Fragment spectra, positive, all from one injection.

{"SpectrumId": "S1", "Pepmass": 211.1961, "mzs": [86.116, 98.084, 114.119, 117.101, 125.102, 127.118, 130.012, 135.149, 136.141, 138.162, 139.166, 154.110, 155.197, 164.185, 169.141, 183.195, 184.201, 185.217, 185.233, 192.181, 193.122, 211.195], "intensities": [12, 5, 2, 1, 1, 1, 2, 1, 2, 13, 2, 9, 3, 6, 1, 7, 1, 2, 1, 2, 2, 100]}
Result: Unassigned. Observed at 188 s.

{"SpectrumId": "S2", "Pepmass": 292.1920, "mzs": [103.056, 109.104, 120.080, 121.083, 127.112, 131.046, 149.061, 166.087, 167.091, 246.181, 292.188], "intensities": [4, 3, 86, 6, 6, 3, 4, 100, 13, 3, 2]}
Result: [M+H]+ of C17H25NO3; best candidate, uncertain: Phe-C8:0, CCCCCCCC(=O)NC(Cc1ccccc1)C(=O)O. Likely class: Carboxylic acids and derivatives. Observed at 228 s.
Ranked candidates for C17H25NO3 [M+H]+: Phe-C8:0, CCCCCCCC(=O)NC(Cc1ccccc1)C(=O)O: 70% | none of these: 30%
Peak assignments: 120.080 C8H10N+ | 127.112 C8H15O+ | 149.061 C9H9O2+ | 166.087 C9H12NO2+ | 292.188 C17H26NO3+ precursor

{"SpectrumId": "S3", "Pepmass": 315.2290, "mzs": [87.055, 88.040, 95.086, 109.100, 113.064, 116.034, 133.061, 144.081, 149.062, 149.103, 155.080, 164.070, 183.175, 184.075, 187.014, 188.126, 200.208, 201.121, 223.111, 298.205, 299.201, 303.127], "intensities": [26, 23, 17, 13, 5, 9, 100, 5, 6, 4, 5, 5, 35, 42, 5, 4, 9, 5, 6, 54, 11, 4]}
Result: By mass alone: 116.034 C4H6NO3+, 95.086 C7H11+, 88.040 C3H6NO2+, 87.055 C3H7N2O+. Observed at 225 s.

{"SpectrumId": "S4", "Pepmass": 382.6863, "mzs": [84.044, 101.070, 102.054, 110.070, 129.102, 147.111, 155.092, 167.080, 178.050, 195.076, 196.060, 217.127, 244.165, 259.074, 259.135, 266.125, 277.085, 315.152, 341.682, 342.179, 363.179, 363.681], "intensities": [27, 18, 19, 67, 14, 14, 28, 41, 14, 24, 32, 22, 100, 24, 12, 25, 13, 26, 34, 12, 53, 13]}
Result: By mass alone: 147.111 C6H15N2O2+, 102.054 C4H8NO2+, 101.070 C4H9N2O+. Observed at 121 s.

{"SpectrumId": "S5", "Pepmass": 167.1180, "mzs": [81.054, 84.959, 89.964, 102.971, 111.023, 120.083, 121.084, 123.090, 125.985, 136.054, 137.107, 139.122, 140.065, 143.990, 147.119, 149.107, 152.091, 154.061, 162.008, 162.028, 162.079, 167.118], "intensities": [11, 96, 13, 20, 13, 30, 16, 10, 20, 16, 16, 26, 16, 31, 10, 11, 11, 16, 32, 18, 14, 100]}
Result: Ion formula probably C9H15N2O+. A better scan would help confirm this. Much of the strong signal is not assigned to this ion. Observed at 231 s.

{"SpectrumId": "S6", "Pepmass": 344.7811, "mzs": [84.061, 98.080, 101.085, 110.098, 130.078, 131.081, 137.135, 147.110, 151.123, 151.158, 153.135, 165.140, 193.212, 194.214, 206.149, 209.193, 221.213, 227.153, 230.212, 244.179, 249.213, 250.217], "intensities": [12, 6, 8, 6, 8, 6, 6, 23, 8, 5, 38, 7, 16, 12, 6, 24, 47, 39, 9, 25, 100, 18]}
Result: By mass alone: 110.098 C7H12N+. Observed at 191 s.

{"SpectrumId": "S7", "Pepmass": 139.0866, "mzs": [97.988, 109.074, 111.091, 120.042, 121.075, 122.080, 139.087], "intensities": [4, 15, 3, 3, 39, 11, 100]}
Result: Ion C7H11N2O+, likely [M+H]+ of C7H10N2O; structure open. A better scan would help confirm this. Observed at 232 s.
Peak assignments: 111.091 C6H11N2+ (loss of CO) | 121.075 C7H9N2+ (loss of H2O) | 139.087 C7H11N2O+ precursor

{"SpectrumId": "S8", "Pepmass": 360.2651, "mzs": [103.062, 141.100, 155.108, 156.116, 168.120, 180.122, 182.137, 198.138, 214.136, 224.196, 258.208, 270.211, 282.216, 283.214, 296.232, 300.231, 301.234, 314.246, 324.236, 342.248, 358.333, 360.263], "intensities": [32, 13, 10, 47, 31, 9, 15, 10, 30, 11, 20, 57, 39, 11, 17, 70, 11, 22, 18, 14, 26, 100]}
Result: Formula candidates: C21H34N3O2+, score 0.22. Neutral losses: C6H6 to 282.216. Observed at 190 s.

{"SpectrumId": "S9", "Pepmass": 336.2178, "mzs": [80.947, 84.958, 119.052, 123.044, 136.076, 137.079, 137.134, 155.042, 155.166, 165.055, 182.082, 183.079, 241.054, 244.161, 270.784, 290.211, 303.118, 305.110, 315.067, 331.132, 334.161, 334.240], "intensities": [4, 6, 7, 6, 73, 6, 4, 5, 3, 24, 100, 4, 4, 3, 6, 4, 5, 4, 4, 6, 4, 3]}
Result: Likely C10:0 N-Acyl Tyrosine, CCCCCCCCCC(=O)NC(Cc1ccc(O)cc1)C(=O)O (C19H29NO4, [M+H]+). Likely class: Carboxylic acids and derivatives. Observed at 226 s.
Ranked candidates for C19H29NO4 [M+H]+: C10:0 N-Acyl Tyrosine, CCCCCCCCCC(=O)NC(Cc1ccc(O)cc1)C(=O)O: 73% | none of these: 27%
Peak assignments: 123.044 C7H7O2+ | 136.076 C8H10NO+ tyrosine immonium | 137.134 C10H17+ | 165.055 C9H9O3+ (piece *C(Cc1ccc(O)cc1)C(=O)O) | 182.082 C9H12NO3+ (piece *NC(Cc1ccc(O)cc1)C(=O)O) | 183.079 C13H11O+

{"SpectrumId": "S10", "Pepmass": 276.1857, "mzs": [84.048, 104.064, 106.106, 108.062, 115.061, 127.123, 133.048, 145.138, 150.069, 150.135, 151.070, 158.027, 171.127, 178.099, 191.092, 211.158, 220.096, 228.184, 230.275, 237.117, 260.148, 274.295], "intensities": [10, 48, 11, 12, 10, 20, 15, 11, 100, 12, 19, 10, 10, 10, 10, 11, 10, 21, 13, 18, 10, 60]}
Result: Neutral losses: CH4S to 228.184. By mass alone: 127.123 C7H15N2+. Observed at 207 s.

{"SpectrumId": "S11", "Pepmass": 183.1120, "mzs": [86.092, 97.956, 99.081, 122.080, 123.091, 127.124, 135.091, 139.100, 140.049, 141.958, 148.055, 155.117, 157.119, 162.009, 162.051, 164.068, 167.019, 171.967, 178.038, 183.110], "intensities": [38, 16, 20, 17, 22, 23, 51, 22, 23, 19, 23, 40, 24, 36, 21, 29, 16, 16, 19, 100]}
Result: Ion formula probably C9H15N2O2+. A better scan would help confirm this. Observed at 219 s.

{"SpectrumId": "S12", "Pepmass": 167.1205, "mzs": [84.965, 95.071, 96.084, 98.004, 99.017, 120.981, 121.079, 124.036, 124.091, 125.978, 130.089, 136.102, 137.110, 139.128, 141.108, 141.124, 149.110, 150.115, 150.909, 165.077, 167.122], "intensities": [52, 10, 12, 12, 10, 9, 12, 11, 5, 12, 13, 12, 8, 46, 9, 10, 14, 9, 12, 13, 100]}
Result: Neutral losses: H2O to 149.110, CH2O to 137.110, C2H6O to 121.079. Observed at 214 s.

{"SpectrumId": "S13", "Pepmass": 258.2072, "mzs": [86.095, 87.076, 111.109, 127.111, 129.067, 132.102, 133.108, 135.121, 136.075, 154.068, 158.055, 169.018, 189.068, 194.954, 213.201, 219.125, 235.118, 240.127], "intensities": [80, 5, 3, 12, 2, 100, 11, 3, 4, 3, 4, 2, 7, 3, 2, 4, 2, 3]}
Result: Ion C14H28NO3+, likely [M+H]+ of C14H27NO3; structure open. Likely class: Carboxylic acids and derivatives. A better scan would help confirm this. Observed at 223 s.
Peak assignments: 86.095 C5H12N+ | 127.111 C8H15O+ | 132.102 C6H14NO2+ | 136.075 C8H10NO+

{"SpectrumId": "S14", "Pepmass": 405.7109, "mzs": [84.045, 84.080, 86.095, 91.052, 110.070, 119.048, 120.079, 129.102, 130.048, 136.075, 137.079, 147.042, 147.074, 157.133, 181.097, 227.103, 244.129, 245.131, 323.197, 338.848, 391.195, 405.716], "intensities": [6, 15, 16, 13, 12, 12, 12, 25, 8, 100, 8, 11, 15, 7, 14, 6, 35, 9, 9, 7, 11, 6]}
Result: By mass alone: 86.095 C5H12N+, 84.080 C5H10N+, 84.045 C4H6NO+. Observed at 124 s.

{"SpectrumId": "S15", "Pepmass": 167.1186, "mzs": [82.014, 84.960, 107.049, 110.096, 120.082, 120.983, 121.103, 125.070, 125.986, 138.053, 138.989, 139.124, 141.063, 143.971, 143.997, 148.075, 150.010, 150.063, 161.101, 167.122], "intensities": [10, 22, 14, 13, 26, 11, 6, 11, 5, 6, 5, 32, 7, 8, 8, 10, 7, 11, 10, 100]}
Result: Neutral losses: CO to 139.124, C3H6 to 125.070. By mass alone: 139.124 C8H15N2+. Observed at 232 s.

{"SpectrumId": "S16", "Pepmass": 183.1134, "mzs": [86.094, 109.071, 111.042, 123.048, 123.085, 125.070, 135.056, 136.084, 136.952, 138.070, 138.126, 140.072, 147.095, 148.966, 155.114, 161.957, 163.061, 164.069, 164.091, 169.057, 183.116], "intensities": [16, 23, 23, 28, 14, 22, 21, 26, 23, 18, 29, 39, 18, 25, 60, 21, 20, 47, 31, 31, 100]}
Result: Ion formula probably C9H15N2O2+. A better scan would help confirm this. Observed at 224 s.

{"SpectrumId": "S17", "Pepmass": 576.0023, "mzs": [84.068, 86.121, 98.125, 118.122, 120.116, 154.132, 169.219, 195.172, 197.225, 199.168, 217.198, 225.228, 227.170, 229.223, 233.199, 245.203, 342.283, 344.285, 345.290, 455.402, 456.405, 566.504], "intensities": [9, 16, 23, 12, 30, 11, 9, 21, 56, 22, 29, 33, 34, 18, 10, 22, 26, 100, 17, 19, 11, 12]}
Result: By mass alone: 118.122 C6H16NO+. Observed at 182 s.

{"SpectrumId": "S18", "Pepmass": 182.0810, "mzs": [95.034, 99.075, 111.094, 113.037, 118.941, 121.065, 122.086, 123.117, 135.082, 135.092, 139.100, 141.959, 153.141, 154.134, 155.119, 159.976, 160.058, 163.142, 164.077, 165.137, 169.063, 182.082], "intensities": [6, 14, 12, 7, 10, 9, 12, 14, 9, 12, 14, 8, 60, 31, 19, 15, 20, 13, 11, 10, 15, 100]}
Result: The ion is C9H12NO3+. A better scan would help confirm this. Much of the strong signal is not assigned to this ion. Observed at 226 s.

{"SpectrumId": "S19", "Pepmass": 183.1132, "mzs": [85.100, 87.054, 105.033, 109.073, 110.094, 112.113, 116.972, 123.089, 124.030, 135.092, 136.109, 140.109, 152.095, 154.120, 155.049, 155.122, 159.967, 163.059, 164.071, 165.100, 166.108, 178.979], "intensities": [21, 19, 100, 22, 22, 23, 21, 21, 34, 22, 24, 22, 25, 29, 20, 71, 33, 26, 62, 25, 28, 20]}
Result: Ion formula probably C9H15N2O2+. Observed at 227 s.

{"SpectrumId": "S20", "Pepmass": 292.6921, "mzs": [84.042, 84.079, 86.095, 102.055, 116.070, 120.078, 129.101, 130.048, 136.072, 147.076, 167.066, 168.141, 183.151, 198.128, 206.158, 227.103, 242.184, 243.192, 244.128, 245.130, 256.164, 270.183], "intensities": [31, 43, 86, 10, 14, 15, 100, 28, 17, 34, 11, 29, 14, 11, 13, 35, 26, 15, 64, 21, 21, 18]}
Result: By mass alone: 86.095 C5H12N+, 84.079 C5H10N+. Observed at 121 s.

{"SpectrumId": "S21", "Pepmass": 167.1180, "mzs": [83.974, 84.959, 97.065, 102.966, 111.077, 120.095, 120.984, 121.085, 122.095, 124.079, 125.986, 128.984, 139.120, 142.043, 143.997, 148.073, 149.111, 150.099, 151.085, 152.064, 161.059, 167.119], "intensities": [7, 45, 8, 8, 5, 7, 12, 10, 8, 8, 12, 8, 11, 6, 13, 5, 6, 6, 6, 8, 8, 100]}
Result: The ion is C9H15N2O+. A better scan would help confirm this. Observed at 220 s.

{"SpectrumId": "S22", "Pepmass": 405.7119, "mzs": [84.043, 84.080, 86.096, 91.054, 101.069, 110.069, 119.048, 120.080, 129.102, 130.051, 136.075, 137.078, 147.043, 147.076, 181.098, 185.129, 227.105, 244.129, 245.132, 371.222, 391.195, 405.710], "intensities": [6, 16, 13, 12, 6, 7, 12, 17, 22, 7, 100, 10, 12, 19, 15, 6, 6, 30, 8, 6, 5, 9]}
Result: By mass alone: 101.069 C4H9N2O+, 86.096 C5H12N+, 84.080 C5H10N+. Observed at 125 s.

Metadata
Source: Escherichia coli
MS platform: maXis 4G
Sample metadata: medium: tryptic soy broth; extract: solid-phase extraction, methanol eluate; material: culture supernatant
Title: AMG Bloom Attack
Keywords: bacteria, cultures, bloom
Repository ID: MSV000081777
